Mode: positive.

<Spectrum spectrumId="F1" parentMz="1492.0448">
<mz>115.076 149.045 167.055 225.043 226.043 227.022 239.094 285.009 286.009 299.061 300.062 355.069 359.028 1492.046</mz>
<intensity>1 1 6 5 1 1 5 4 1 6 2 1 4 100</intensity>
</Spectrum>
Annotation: Reads as siloxane background ion. RT 93.3 min.

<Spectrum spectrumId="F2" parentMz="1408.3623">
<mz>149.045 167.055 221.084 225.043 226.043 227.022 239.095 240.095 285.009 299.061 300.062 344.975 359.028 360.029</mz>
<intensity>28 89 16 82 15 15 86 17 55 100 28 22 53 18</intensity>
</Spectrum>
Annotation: Reads as siloxane background ion. RT 93.4 min.

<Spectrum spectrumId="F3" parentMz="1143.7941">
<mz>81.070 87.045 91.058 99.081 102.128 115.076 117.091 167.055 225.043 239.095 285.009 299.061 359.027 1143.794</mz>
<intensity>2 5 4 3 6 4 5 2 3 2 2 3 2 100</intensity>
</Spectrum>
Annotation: By mass alone: 102.128 C6H16N+, 87.045 C4H7O2+. No confident formula. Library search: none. RT 93.4 min.

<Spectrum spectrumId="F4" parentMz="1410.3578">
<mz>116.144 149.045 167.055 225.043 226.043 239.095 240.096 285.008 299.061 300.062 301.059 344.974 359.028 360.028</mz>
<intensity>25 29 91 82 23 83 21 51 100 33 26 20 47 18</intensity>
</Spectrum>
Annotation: Reads as siloxane background ion. RT 93.5 min.

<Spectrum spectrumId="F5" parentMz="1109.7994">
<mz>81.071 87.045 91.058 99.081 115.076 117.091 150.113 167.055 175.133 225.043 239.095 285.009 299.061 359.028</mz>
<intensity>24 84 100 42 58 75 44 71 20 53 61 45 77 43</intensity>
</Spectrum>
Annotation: By mass alone: 150.113 C6H16NO3+, 87.045 C4H7O2+, 81.071 C6H9+. No confident formula. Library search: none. RT 93.5 min.

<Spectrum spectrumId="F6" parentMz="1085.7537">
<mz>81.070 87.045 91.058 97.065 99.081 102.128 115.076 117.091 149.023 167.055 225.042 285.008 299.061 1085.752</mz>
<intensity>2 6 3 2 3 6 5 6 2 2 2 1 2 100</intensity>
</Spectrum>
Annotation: By mass alone: 102.128 C6H16N+, 87.045 C4H7O2+. No confident formula. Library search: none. RT 93.5 min.

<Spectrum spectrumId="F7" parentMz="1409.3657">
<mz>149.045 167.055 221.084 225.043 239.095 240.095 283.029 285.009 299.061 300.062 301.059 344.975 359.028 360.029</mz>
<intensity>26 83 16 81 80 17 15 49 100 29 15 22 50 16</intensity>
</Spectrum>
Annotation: Reads as siloxane background ion. RT 93.6 min.

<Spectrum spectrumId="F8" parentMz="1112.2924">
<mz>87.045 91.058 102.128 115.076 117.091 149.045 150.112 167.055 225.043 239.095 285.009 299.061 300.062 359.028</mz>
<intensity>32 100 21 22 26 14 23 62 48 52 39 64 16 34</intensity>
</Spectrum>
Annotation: By mass alone: 150.112 C6H16NO3+, 102.128 C6H16N+, 87.045 C4H7O2+. No confident formula. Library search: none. RT 93.6 min.

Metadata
Sample origin: Theonella swinhoei
Acquired on: Q Exactive
Study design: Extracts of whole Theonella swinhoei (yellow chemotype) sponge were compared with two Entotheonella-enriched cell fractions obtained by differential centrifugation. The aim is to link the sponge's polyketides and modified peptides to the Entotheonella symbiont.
This injection: strain: yellow chemotype
Study: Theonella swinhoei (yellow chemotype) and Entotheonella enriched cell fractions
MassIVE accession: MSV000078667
